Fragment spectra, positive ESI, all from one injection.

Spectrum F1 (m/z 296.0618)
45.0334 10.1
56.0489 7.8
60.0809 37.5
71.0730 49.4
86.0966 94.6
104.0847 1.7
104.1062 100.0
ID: Low-mass fragments fit 104.1062 C5H14NO+, 86.0966 C5H12N+, 60.0809 C3H10N+, 56.0489 C3H6N+, 45.0334 C2H5O+. Often a marker: 104.1062 (choline), 86.0966 (leucine or isoleucine immonium); isomers are possible. Formula candidates: C13H15ClN3OS+ (97% of fragment height); C9H14NO10+ (97% of fragment height). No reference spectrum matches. RT = 1.0 min

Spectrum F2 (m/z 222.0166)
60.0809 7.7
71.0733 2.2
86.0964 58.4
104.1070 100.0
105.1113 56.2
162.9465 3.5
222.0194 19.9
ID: Formula: undetermined. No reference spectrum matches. RT = 1.1 min

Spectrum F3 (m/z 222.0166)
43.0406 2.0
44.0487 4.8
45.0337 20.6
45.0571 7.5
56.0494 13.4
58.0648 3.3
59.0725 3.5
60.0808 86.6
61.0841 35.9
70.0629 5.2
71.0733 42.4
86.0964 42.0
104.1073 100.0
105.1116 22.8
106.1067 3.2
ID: Low-mass fragments fit 56.0494 C3H6N+, 45.0337 C2H5O+. Formula: undetermined. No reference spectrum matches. RT = 1.1 min

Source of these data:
Sample origin: Penicillium atrosanguineum
Instrument: 6545 Q-TOF LC/MS
Preparation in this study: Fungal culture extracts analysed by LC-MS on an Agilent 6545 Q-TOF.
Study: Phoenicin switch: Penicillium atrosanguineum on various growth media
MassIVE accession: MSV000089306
